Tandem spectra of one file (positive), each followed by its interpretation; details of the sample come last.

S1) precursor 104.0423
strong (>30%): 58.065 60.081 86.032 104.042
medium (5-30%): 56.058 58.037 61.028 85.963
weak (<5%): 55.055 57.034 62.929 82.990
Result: Neutral losses: H2O to 86.032, CH2O2 to 58.037. Fragments with one fitting formula: 58.065 C3H8N+. Retention 2.2 min.

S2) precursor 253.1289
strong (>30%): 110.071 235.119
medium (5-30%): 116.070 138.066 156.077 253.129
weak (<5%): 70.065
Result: Tentatively Histidylproline, NC(Cc1c[nH]cn1)C(=O)N1CCCC1C(=O)O or a related isomer (C11H16N4O3, [M+H]+). Likely class: Carboxylic acids and derivatives. Retention 2.1 min.
Ranked candidates for C11H16N4O3 [M+H]+: Histidylproline, NC(Cc1c[nH]cn1)C(=O)N1CCCC1C(=O)O (54%); Pro-His, O=C(O)C(Cc1cnc[nH]1)NC(=O)C1CCCN1 (3%); not listed (43%)
Peak assignments: m/z 110.071 C5H8N3+ loss of C6H9NO3; m/z 116.070 C5H10NO2+ loss of C6H7N3O; m/z 138.066 C6H8N3O+ loss of C5H9NO2; m/z 156.077 C6H10N3O2+ loss of C5H7NO; m/z 235.119 C11H15N4O2+ loss of H2O; m/z 253.129 precursor

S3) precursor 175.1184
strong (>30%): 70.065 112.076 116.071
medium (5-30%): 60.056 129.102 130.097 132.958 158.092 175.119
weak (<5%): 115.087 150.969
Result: Ion C6H15N4O2+, likely [M+H]+ of C6H14N4O2; structure open. This scan alone may not settle the call. Retention 2.1 min.
Ranked candidates for C6H14N4O2 [M+H]+: Arginine, NC(N)=NCCCC(N)C(=O)O (38%); not listed (62%)
Peak assignments: m/z 70.065 C4H8N+ loss of C2H7N3O2; m/z 116.071 C5H10NO2+ loss of CH5N3; m/z 130.097 C5H12N3O+ loss of CH3NO; m/z 158.092 C6H12N3O2+ loss of NH3; m/z 175.119 precursor

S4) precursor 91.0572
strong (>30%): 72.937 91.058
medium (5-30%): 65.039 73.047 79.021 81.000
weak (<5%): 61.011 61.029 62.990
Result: Neutral losses: H2O to 73.047. Retention 2.2 min.

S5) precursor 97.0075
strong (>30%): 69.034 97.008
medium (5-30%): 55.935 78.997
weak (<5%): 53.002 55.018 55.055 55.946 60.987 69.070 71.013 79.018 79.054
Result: Neutral losses: H2O to 78.997. Retention 2.3 min.

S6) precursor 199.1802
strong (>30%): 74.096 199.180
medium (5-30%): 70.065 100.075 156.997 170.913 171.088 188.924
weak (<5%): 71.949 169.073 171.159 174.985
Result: Ion formula probably C11H23N2O+. This scan alone may not settle the call. Retention 2.3 min.
Peak assignments: m/z 70.065 C4H8N+ loss of C7H15NO; m/z 74.096 C4H12N+ loss of C7H11NO; m/z 100.075 C5H10NO+ loss of C6H13N; m/z 199.180 precursor

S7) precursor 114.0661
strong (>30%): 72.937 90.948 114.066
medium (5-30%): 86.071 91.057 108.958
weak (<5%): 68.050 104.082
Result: The ion is C4H8N3O+. This scan alone may not settle the call. Retention 2.1 min.

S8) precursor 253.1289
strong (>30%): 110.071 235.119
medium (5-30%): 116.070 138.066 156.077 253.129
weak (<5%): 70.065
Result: Tentatively Histidylproline, NC(Cc1c[nH]cn1)C(=O)N1CCCC1C(=O)O or a related isomer (C11H16N4O3, [M+H]+). Likely class: Carboxylic acids and derivatives. Retention 2.3 min.
Ranked candidates for C11H16N4O3 [M+H]+: Histidylproline, NC(Cc1c[nH]cn1)C(=O)N1CCCC1C(=O)O (54%); Pro-His, O=C(O)C(Cc1cnc[nH]1)NC(=O)C1CCCN1 (3%); not listed (43%)
Peak assignments: m/z 110.071 C5H8N3+ loss of C6H9NO3; m/z 116.070 C5H10NO2+ loss of C6H7N3O; m/z 138.066 C6H8N3O+ loss of C5H9NO2; m/z 156.077 C6H10N3O2+ loss of C5H7NO; m/z 235.119 C11H15N4O2+ loss of H2O; m/z 253.129 precursor

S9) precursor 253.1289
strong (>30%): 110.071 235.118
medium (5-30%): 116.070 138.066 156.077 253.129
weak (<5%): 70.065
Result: Tentatively Histidylproline, NC(Cc1c[nH]cn1)C(=O)N1CCCC1C(=O)O or a related isomer (C11H16N4O3, [M+H]+). Likely class: Carboxylic acids and derivatives. Retention 2.2 min.
Ranked candidates for C11H16N4O3 [M+H]+: Histidylproline, NC(Cc1c[nH]cn1)C(=O)N1CCCC1C(=O)O (54%); Pro-His, O=C(O)C(Cc1cnc[nH]1)NC(=O)C1CCCN1 (3%); not listed (43%)
Peak assignments: m/z 110.071 C5H8N3+ loss of C6H9NO3; m/z 116.070 C5H10NO2+ loss of C6H7N3O; m/z 138.066 C6H8N3O+ loss of C5H9NO2; m/z 156.077 C6H10N3O2+ loss of C5H7NO; m/z 235.118 C11H15N4O2+ loss of H2O; m/z 253.129 precursor

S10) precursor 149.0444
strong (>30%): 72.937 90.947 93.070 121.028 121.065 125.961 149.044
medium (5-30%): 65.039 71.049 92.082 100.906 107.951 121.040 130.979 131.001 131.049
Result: Fragments with one fitting formula: 71.049 C4H7O+. Retention 2.2 min.

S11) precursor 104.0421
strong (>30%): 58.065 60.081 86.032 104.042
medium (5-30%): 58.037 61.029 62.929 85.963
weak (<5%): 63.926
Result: Ion formula probably C4H7O3+. The selected precursor is its M+1 isotope peak. Retention 2.3 min.

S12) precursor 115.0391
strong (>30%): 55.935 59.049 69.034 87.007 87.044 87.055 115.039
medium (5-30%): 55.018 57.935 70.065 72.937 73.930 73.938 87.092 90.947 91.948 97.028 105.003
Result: Neutral losses: H2O to 97.028, CO to 87.044, C2H4 to 87.007, CH2O2 to 69.034. Fragments with one fitting formula: 97.028 C5H5O2+, 87.044 C4H7O2+, 87.007 C3H3O3+, 69.034 C4H5O+, 59.049 C3H7O+, 55.018 C3H3O+. Retention 2.2 min.

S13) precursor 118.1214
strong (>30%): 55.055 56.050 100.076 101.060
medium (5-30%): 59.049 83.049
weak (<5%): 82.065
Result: Fragments with one fitting formula: 59.049 C3H7O+. Retention 2.2 min.

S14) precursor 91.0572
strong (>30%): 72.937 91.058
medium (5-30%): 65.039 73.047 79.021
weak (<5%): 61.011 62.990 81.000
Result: Neutral losses: H2O to 73.047. Retention 2.1 min.

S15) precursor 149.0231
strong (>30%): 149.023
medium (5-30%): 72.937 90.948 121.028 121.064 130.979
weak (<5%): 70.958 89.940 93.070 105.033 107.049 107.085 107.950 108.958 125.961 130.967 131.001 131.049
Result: Ion formula probably C8H5O3+. Retention 2.1 min.

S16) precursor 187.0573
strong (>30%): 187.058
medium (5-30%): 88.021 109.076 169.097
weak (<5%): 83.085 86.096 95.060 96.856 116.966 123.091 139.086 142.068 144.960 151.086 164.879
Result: Fragments with one fitting formula: 95.060 C5H7N2+. Retention 2.2 min.

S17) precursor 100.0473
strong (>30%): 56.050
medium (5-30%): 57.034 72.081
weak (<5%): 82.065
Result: Ion formula probably C5H7O2+. The selected precursor is its M+1 isotope peak. Retention 2.3 min.

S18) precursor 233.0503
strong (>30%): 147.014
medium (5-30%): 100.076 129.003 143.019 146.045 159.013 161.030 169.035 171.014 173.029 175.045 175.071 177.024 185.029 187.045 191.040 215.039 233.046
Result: Neutral losses: H2O to 215.039, C2H4O2 to 173.029. Retention 2.1 min.

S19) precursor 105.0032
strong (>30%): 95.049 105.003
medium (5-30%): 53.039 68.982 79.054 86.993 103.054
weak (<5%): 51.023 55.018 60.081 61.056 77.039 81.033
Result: Neutral losses: H2O to 86.993, 2 H2O to 68.982. Retention 2.3 min.

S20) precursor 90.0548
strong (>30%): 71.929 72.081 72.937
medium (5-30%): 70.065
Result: Ion formula probably C3H8NO2+. Much of the strong signal is not assigned to this ion. Retention 2.3 min.

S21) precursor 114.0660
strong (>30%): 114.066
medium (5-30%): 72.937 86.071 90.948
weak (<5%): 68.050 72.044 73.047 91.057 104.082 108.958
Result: The ion is C4H8N3O+. This scan alone may not settle the call. Retention 2.2 min.

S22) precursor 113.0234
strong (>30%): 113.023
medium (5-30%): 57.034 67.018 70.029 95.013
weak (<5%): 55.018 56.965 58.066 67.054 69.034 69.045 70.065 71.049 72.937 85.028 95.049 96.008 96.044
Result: Neutral losses: H2O to 95.013, CO to 85.028, CO2 to 69.034, CH2O2 to 67.018. Fragments with one fitting formula: 95.013 C5H3O2+, 85.028 C4H5O2+, 69.034 C4H5O+, 67.018 C4H3O+, 57.034 C3H5O+, 55.018 C3H3O+. Retention 2.2 min.

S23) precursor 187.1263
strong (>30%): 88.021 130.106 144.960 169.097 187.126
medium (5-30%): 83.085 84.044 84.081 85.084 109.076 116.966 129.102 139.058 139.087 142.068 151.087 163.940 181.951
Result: Ion formula probably C8H16N3O2+. The selected precursor is its M+1 isotope peak. Retention 2.3 min.

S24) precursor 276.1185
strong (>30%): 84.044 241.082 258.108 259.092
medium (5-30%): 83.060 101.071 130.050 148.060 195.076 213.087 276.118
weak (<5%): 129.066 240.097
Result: Tentatively Gln-Glu, NC(=O)CCC(N)C(=O)NC(CCC(=O)O)C(=O)O or a related isomer (C10H17N3O6, [M+H]+). Likely class: Carboxylic acids and derivatives. Retention 2.1 min.
Ranked candidates for C10H17N3O6 [M+H]+: Gln-Glu, NC(=O)CCC(N)C(=O)NC(CCC(=O)O)C(=O)O (54%); not listed (46%)
Peak assignments: m/z 83.060 C4H7N2+ loss of C6H11NO6; m/z 84.044 C4H6NO+ loss of C6H12N2O5; m/z 101.071 C4H9N2O+ loss of C6H9NO5; m/z 130.050 C5H8NO3+ loss of C5H10N2O3; m/z 148.060 C5H10NO4+ loss of C5H8N2O2; m/z 195.076 C9H11N2O3+ loss of CH7NO3; m/z 213.087 C9H13N2O4+ loss of CH5NO2; m/z 241.082 C10H13N2O5+ loss of H2O + NH3; m/z 258.108 C10H16N3O5+ loss of H2O; m/z 259.092 C10H15N2O6+ loss of NH3; m/z 276.118 precursor

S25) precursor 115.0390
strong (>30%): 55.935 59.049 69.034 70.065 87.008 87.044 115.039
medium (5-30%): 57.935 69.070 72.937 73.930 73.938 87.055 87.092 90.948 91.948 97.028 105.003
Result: Neutral losses: H2O to 97.028, CO to 87.044, C2H4 to 87.008, CH2O2 to 69.034. Fragments with one fitting formula: 97.028 C5H5O2+, 87.044 C4H7O2+, 87.008 C3H3O3+, 69.034 C4H5O+, 59.049 C3H7O+. Retention 2.1 min.

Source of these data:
Sample origin: Homo sapiens
Method: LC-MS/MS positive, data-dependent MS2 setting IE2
Material: saliva
Dataset: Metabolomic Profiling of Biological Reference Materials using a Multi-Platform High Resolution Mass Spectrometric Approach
